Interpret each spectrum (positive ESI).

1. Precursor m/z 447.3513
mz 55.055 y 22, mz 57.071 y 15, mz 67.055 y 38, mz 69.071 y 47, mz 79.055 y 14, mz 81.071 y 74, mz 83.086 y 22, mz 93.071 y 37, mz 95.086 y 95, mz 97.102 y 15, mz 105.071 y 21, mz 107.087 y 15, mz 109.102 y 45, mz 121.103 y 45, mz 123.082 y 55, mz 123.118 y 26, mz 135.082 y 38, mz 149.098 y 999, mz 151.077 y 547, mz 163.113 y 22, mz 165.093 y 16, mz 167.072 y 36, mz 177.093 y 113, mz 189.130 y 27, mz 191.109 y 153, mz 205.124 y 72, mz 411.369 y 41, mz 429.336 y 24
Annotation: Tentatively 13'-Carboxy-gamma-tocopherol, Cc1c(O)cc2c(c1C)OC(C)(CCCC(C)CCCC(C)CCCC(C)C(=O)O)CC2 or a related isomer (C28H46O4, [M+H]+). It comes off at 7.9 min.
Peak assignments: m/z 205.124 C13H17O2+ | m/z 191.109 C12H15O2+ | m/z 177.093 C11H13O2+ | m/z 151.077 C9H11O2+ | m/z 149.098 C10H13O+ | m/z 123.082 C8H11O+ | m/z 121.103 C9H13+ | m/z 109.102 C8H13+ | m/z 95.086 C7H11+ | m/z 81.071 C6H9+ | m/z 69.071 C5H9+
Possible structures for C28H46O4 [M+H]+ (probability): 13'-Carboxy-gamma-tocopherol, Cc1c(O)cc2c(c1C)OC(C)(CCCC(C)CCCC(C)CCCC(C)C(=O)O)CC2 (57%) | CC1=C(C)C(=O)C(CCC(C)CCCC(C)CCCC(C)CCCC(C)C(=O)O)=CC1=O (7%) | COc1cc(C)c2c(c1)CCC(C)(CCCC(C)CCCC(C)CCCC(C)C(=O)O)O2 (3%) | not listed (33%)

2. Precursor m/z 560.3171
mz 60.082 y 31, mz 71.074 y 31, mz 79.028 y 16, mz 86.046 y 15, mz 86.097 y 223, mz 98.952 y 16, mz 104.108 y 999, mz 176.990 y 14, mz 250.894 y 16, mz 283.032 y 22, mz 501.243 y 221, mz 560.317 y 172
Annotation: Probably LPC 18:1, C26H52NO7P, as [M+K]+. It comes off at 7.9 min.
Peak assignments: m/z 560.317 C26H52KNO7P+ (precursor) | m/z 501.243 C23H43KO7P+ (loss of C3H9N) | m/z 104.108 C5H14NO+ | m/z 86.097 C5H12N+

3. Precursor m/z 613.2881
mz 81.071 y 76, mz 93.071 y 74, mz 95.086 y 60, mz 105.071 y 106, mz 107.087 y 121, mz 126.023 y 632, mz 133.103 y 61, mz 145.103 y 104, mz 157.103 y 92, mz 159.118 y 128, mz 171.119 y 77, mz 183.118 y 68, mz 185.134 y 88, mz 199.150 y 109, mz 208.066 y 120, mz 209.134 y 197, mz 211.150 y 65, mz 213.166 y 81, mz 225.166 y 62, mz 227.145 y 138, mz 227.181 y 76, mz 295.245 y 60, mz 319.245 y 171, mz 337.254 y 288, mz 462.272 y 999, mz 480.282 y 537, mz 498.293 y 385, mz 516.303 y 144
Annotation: Tentatively 3-Sulfocholyltaurine, CC(CCC(=O)NCCS(=O)(=O)O)C1CCC2C3C(O)CC4CC(OS(=O)(=O)O)CCC4(C)C3CC(O)C12C or a related isomer (C26H45NO10S2, [M+NH4]+). Class: Steroids and steroid derivatives. It comes off at 7.9 min.
Peak assignments: m/z 516.303 C26H46NO7S+ (loss of H3NO3S) | m/z 498.293 C23H48NO6S2+ | m/z 227.181 C17H23+ | m/z 227.145 C16H19O+ | m/z 225.166 C17H21+ | m/z 213.166 C16H21+ | m/z 211.150 C16H19+ | m/z 208.066 C7H14NO4S+ | m/z 199.150 C15H19+ | m/z 185.134 C14H17+ | m/z 183.118 C14H15+ | m/z 171.119 C13H15+ | m/z 159.118 C12H15+ | m/z 157.103 C12H13+ | m/z 145.103 C11H13+ | m/z 133.103 C10H13+ | m/z 126.023 C2H8NO3S+ | m/z 107.087 C8H11+ | m/z 105.071 C8H9+ | m/z 95.086 C7H11+ | m/z 93.071 C7H9+ | m/z 81.071 C6H9+
Possible structures for C26H45NO10S2 [M+NH4]+ (probability): 3-Sulfocholyltaurine, CC(CCC(=O)NCCS(=O)(=O)O)C1CCC2C3C(O)CC4CC(OS(=O)(=O)O)CCC4(C)C3CC(O)C12C (26%) | CC(CCC(=O)NCCS(=O)(=O)O)C1CCC2C3C(OS(=O)(=O)O)CC4CC(O)CCC4(C)C3CC(O)C12C (16%) | not listed (58%)

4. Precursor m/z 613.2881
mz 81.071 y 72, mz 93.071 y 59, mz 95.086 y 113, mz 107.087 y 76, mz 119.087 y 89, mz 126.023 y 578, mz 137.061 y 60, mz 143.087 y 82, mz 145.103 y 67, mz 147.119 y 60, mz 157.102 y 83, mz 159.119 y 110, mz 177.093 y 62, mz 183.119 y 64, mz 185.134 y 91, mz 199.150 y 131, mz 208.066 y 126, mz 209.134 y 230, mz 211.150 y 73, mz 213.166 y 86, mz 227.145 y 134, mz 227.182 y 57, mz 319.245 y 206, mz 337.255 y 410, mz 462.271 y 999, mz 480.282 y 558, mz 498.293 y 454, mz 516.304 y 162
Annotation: Tentatively 3-Sulfocholyltaurine, CC(CCC(=O)NCCS(=O)(=O)O)C1CCC2C3C(O)CC4CC(OS(=O)(=O)O)CCC4(C)C3CC(O)C12C or a related isomer (C26H45NO10S2, [M+NH4]+). Class: Steroids and steroid derivatives. It comes off at 7.9 min.
Peak assignments: m/z 516.304 C26H46NO7S+ (loss of H3NO3S) | m/z 498.293 C23H48NO6S2+ | m/z 227.182 C17H23+ | m/z 227.145 C16H19O+ | m/z 213.166 C16H21+ | m/z 211.150 C16H19+ | m/z 208.066 C7H14NO4S+ | m/z 199.150 C15H19+ | m/z 185.134 C14H17+ | m/z 183.119 C14H15+ | m/z 177.093 C11H13O2+ | m/z 159.119 C12H15+ | m/z 157.102 C12H13+ | m/z 147.119 C11H15+ | m/z 145.103 C11H13+ | m/z 143.087 C11H11+ | m/z 137.061 C8H9O2+ | m/z 126.023 C2H8NO3S+ | m/z 119.087 C9H11+ | m/z 107.087 C8H11+ | m/z 95.086 C7H11+ | m/z 93.071 C7H9+ | m/z 81.071 C6H9+
Possible structures for C26H45NO10S2 [M+NH4]+ (probability): 3-Sulfocholyltaurine, CC(CCC(=O)NCCS(=O)(=O)O)C1CCC2C3C(O)CC4CC(OS(=O)(=O)O)CCC4(C)C3CC(O)C12C (26%) | CC(CCC(=O)NCCS(=O)(=O)O)C1CCC2C3C(OS(=O)(=O)O)CC4CC(O)CCC4(C)C3CC(O)C12C (16%) | not listed (58%)

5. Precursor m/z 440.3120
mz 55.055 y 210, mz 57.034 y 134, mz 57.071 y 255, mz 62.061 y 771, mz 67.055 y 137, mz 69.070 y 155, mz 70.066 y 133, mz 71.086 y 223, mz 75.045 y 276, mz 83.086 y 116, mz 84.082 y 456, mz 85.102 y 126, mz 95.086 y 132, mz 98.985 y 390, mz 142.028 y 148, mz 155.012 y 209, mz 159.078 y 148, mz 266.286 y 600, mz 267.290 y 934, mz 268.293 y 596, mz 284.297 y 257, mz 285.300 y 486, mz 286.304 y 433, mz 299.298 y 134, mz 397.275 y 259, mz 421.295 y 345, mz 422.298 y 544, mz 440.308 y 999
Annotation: Fragments with one fitting formula: 95.086 C7H11+, 85.102 C6H13+, 84.082 C5H10N+, 83.086 C6H11+, 75.045 C3H7O2+, 71.086 C5H11+, 70.066 C4H8N+, 69.070 C5H9+, 67.055 C5H7+, 62.061 C2H8NO+, 57.071 C4H9+, 57.034 C3H5O+, 55.055 C4H7+. Often a marker: 84.082 (lysine or pipecolate immonium); isomers are possible. It comes off at 7.9 min.

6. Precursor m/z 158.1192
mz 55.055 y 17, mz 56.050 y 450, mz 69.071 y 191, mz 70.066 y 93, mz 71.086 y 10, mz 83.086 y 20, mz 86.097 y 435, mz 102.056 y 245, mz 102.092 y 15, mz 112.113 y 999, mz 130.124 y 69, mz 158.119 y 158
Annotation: C8H16NO2+; most likely C8H15NO2 as [M+H]+. No structure assigned. It comes off at 7.8 min.
Peak assignments: m/z 158.119 C8H16NO2+ (precursor) | m/z 130.124 C7H16NO+ (loss of CO) | m/z 112.113 C7H14N+ (loss of CH2O2) | m/z 102.056 C4H8NO2+ (loss of C4H8) | m/z 86.097 C5H12N+ (loss of C3H4O2) | m/z 70.066 C4H8N+ (loss of C4H8O2) | m/z 69.071 C5H9+ (loss of C3H7NO2) | m/z 56.050 C3H6N+
Possible structures for C8H15NO2 [M+H]+ (probability): 2-(ethenylamino)-4-methylpentanoic acid, C=CNC(CC(C)C)C(=O)O (13%) | 2-methyl-4-(2-methylpropyl)-1,3-oxazolidin-5-one, CC(C)CC1NC(C)OC1=O (4%) | not listed (83%)

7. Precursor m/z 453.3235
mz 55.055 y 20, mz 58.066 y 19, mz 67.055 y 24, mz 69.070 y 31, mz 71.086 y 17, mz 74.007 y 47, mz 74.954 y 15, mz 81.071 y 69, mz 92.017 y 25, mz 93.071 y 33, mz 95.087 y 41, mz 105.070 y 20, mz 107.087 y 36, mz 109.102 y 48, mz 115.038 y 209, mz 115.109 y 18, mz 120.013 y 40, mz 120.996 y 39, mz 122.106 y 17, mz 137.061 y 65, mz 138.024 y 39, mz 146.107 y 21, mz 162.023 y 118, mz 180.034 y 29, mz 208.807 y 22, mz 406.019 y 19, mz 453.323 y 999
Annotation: Fragments with one fitting formula: 109.102 C8H13+, 107.087 C8H11+, 95.087 C7H11+, 93.071 C7H9+, 81.071 C6H9+, 71.086 C5H11+, 69.070 C5H9+, 67.055 C5H7+, 58.066 C3H8N+, 55.055 C4H7+. It comes off at 8.0 min.

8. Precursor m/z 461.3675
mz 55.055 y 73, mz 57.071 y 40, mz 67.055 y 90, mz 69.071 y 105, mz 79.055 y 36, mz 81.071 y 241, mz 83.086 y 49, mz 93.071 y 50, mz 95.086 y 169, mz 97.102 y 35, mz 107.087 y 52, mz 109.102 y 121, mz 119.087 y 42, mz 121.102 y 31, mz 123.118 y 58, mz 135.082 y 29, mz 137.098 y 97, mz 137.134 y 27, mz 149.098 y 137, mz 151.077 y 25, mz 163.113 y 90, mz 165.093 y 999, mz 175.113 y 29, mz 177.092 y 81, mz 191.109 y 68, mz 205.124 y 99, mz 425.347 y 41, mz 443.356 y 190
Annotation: Tentatively 13'-carboxy-alpha-tocopherol, Cc1c(C)c2c(c(C)c1O)CCC(C)(CCCC(C)CCCC(C)CCCC(C)C(=O)O)O2 or a related isomer (C29H48O4, [M+H]+). Class: Prenol lipids. It comes off at 8.0 min.
Peak assignments: m/z 443.356 C29H47O3+ (loss of H2O) | m/z 425.347 C29H45O2+ (loss of 2 H2O) | m/z 205.124 C13H17O2+ | m/z 191.109 C12H15O2+ | m/z 177.092 C11H13O2+ | m/z 165.093 C10H13O2+ | m/z 163.113 C11H15O+ | m/z 149.098 C10H13O+ | m/z 137.098 C9H13O+ | m/z 123.118 C9H15+ | m/z 119.087 C9H11+ | m/z 109.102 C8H13+ | m/z 107.087 C8H11+ | m/z 95.086 C7H11+ | m/z 93.071 C7H9+ | m/z 83.086 C6H11+ | m/z 81.071 C6H9+ | m/z 69.071 C5H9+ | m/z 67.055 C5H7+ | m/z 57.071 C4H9+ | m/z 55.055 C4H7+
Possible structures for C29H48O4 [M+H]+ (probability): 13'-carboxy-alpha-tocopherol, Cc1c(C)c2c(c(C)c1O)CCC(C)(CCCC(C)CCCC(C)CCCC(C)C(=O)O)O2 (33%) | not listed (67%)

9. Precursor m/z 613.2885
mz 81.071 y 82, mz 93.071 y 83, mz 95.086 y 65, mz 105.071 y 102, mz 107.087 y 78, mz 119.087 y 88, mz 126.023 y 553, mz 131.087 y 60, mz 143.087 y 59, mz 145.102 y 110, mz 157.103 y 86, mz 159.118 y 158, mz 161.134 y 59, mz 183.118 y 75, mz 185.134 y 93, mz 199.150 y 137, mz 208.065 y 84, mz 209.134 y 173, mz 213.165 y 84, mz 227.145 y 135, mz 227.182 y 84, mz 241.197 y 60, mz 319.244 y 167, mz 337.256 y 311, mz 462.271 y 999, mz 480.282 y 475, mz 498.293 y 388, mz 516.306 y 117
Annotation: Tentatively 3-Sulfocholyltaurine, CC(CCC(=O)NCCS(=O)(=O)O)C1CCC2C3C(O)CC4CC(OS(=O)(=O)O)CCC4(C)C3CC(O)C12C or a related isomer (C26H45NO10S2, [M+NH4]+). Class: Steroids and steroid derivatives. It comes off at 8.0 min.
Peak assignments: m/z 516.306 C26H46NO7S+ (loss of H3NO3S) | m/z 498.293 C23H48NO6S2+ | m/z 241.197 C18H25+ | m/z 227.182 C17H23+ | m/z 227.145 C16H19O+ | m/z 213.165 C16H21+ | m/z 208.065 C7H14NO4S+ | m/z 199.150 C15H19+ | m/z 185.134 C14H17+ | m/z 183.118 C14H15+ | m/z 161.134 C12H17+ | m/z 159.118 C12H15+ | m/z 157.103 C12H13+ | m/z 145.102 C11H13+ | m/z 143.087 C11H11+ | m/z 131.087 C10H11+ | m/z 126.023 C2H8NO3S+ | m/z 119.087 C9H11+ | m/z 107.087 C8H11+ | m/z 105.071 C8H9+ | m/z 95.086 C7H11+ | m/z 93.071 C7H9+ | m/z 81.071 C6H9+
Possible structures for C26H45NO10S2 [M+NH4]+ (probability): 3-Sulfocholyltaurine, CC(CCC(=O)NCCS(=O)(=O)O)C1CCC2C3C(O)CC4CC(OS(=O)(=O)O)CCC4(C)C3CC(O)C12C (26%) | CC(CCC(=O)NCCS(=O)(=O)O)C1CCC2C3C(OS(=O)(=O)O)CC4CC(O)CCC4(C)C3CC(O)C12C (16%) | not listed (58%)

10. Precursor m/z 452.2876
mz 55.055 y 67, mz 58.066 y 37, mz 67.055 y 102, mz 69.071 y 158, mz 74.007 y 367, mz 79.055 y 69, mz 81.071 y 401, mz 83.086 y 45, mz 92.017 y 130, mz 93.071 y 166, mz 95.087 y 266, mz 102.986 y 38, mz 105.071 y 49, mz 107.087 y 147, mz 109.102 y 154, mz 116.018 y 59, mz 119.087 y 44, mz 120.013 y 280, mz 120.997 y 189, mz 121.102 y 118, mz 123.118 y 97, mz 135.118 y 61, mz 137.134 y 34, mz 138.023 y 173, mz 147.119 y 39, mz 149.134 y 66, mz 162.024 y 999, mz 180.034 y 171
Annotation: [M+H]+ of C25H41NO4S; best candidate, uncertain: CC(=O)NC(CS(=O)CC=C(C)CCC=C(C)CCC=C(C)CCC=C(C)C)C(=O)O. It comes off at 7.9 min.
Peak assignments: m/z 180.034 C5H10NO4S+ | m/z 162.024 C5H8NO3S+ | m/z 149.134 C11H17+ | m/z 138.023 C3H8NO3S+ | m/z 135.118 C10H15+ | m/z 123.118 C9H15+ | m/z 121.102 C9H13+ | m/z 120.997 C3H5O3S+ | m/z 120.013 C3H6NO2S+ | m/z 119.087 C9H11+ | m/z 116.018 C4H6NOS+ | m/z 109.102 C8H13+ | m/z 107.087 C8H11+ | m/z 105.071 C8H9+ | m/z 95.087 C7H11+ | m/z 93.071 C7H9+ | m/z 92.017 C2H6NOS+ | m/z 83.086 C6H11+ | m/z 81.071 C6H9+ | m/z 79.055 C6H7+ | m/z 74.007 C2H4NS+ | m/z 69.071 C5H9+ | m/z 67.055 C5H7+ | m/z 55.055 C4H7+
Possible structures for C25H41NO4S [M+H]+ (probability): CC(=O)NC(CS(=O)CC=C(C)CCC=C(C)CCC=C(C)CCC=C(C)C)C(=O)O (53%) | not listed (47%)

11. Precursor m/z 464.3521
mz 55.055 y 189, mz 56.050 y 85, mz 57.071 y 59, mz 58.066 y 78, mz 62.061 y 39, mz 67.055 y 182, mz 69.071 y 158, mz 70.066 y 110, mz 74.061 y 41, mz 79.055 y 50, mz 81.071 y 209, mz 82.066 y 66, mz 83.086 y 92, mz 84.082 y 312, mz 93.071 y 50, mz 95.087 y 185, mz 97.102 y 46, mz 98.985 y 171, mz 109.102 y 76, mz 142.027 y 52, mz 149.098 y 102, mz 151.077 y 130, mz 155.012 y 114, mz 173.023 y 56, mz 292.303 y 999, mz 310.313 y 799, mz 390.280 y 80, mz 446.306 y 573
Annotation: Best ion formula, uncertain: C24H51NO5P+. Another ion of the same compound would help confirm this. It comes off at 7.9 min.
Peak assignments: m/z 390.280 C20H41NO4P+ (loss of C4H10O) | m/z 310.313 C20H40NO+ | m/z 292.303 C20H38N+ | m/z 155.012 C3H8O5P+ | m/z 151.077 C9H11O2+ | m/z 149.098 C10H13O+ | m/z 142.027 C2H9NO4P+ | m/z 109.102 C8H13+ | m/z 98.985 H4O4P+ | m/z 97.102 C7H13+ | m/z 95.087 C7H11+ | m/z 93.071 C7H9+ | m/z 84.082 C5H10N+ | m/z 83.086 C6H11+ | m/z 82.066 C5H8N+ | m/z 81.071 C6H9+ | m/z 79.055 C6H7+ | m/z 74.061 C3H8NO+ | m/z 70.066 C4H8N+ | m/z 69.071 C5H9+ | m/z 67.055 C5H7+ | m/z 58.066 C3H8N+ | m/z 57.071 C4H9+ | m/z 56.050 C3H6N+ | m/z 55.055 C4H7+

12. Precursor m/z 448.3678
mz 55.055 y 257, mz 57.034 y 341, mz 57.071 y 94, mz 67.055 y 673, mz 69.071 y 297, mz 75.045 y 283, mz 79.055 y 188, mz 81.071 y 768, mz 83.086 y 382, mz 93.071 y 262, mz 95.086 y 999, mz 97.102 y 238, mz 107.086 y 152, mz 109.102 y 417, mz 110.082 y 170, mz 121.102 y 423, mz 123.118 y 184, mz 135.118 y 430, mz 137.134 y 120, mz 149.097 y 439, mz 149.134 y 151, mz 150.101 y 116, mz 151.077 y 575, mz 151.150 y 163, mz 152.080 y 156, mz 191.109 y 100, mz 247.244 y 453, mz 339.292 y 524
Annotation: Tentatively Diglyceryl monooleate, CCCCCCCCC=CCCCCCCCC(=O)OCC(O)COCC(O)CO or a related isomer (C24H46O6, [M+NH4]+). Class: Glycerolipids. It comes off at 7.9 min.
Peak assignments: m/z 339.292 C21H39O3+ | m/z 191.109 C12H15O2+ | m/z 151.150 C11H19+ | m/z 151.077 C9H11O2+ | m/z 149.134 C11H17+ | m/z 149.097 C10H13O+ | m/z 137.134 C10H17+ | m/z 135.118 C10H15+ | m/z 123.118 C9H15+ | m/z 121.102 C9H13+ | m/z 109.102 C8H13+ | m/z 107.086 C8H11+ | m/z 97.102 C7H13+ | m/z 95.086 C7H11+ | m/z 93.071 C7H9+ | m/z 83.086 C6H11+ | m/z 81.071 C6H9+ | m/z 79.055 C6H7+ | m/z 75.045 C3H7O2+ | m/z 69.071 C5H9+ | m/z 67.055 C5H7+ | m/z 57.071 C4H9+ | m/z 57.034 C3H5O+ | m/z 55.055 C4H7+
Possible structures for C24H46O6 [M+NH4]+ (probability): Diglyceryl monooleate, CCCCCCCCC=CCCCCCCCC(=O)OCC(O)COCC(O)CO (28%) | [2-(2,3-dihydroxypropoxy)-3-hydroxypropyl] octadec-9-enoate, CCCCCCCCC=CCCCCCCCC(=O)OCC(CO)OCC(O)CO (9%) | CCCCCCCCC=CCCCCCCCC(=O)OC(CO)COCC(O)CO (6%) | not listed (57%)

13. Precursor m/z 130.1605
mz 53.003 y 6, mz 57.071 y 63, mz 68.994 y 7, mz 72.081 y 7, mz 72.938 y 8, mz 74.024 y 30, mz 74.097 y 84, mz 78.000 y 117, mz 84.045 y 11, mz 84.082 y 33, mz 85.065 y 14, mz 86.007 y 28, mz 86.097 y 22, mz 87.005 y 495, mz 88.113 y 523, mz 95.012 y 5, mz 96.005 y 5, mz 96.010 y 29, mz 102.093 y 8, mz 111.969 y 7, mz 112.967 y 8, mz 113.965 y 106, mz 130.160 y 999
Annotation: The ion is C8H20N+. It comes off at 7.9 min.

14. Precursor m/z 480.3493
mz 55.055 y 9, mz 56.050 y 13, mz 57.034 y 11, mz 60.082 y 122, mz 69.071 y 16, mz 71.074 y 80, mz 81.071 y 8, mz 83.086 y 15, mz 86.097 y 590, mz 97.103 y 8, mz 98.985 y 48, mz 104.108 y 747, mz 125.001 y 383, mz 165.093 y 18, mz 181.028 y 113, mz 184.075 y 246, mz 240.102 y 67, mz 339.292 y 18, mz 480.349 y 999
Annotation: The ion is C24H51NO6P+. Class: Glycerophospholipids. This scan alone may not settle the call. It comes off at 7.9 min.
Peak assignments: m/z 480.349 C24H51NO6P+ (precursor) | m/z 240.102 C8H19NO5P+ | m/z 184.075 C5H15NO4P+ | m/z 181.028 C5H10O5P+ | m/z 125.001 C2H6O4P+ | m/z 104.108 C5H14NO+ | m/z 98.985 H4O4P+ | m/z 86.097 C5H12N+ | m/z 60.082 C3H10N+

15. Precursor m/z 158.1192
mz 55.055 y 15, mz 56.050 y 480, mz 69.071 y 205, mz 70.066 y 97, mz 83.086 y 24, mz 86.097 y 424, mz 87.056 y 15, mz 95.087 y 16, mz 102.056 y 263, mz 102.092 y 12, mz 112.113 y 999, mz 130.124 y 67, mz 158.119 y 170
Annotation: C8H16NO2+; most likely C8H15NO2 as [M+H]+. No structure assigned. Class: Carboxylic acids and derivatives. It comes off at 8.0 min.
Peak assignments: m/z 158.119 C8H16NO2+ (precursor) | m/z 130.124 C7H16NO+ (loss of CO) | m/z 112.113 C7H14N+ (loss of CH2O2) | m/z 102.056 C4H8NO2+ (loss of C4H8) | m/z 86.097 C5H12N+ (loss of C3H4O2) | m/z 70.066 C4H8N+ (loss of C4H8O2) | m/z 69.071 C5H9+ (loss of C3H7NO2) | m/z 56.050 C3H6N+
Possible structures for C8H15NO2 [M+H]+ (probability): 2-(ethenylamino)-4-methylpentanoic acid, C=CNC(CC(C)C)C(=O)O (13%) | 2-methyl-4-(2-methylpropyl)-1,3-oxazolidin-5-one, CC(C)CC1NC(C)OC1=O (4%) | not listed (83%)

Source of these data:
Species: Mus musculus
MS platform: Q Exactive
Title: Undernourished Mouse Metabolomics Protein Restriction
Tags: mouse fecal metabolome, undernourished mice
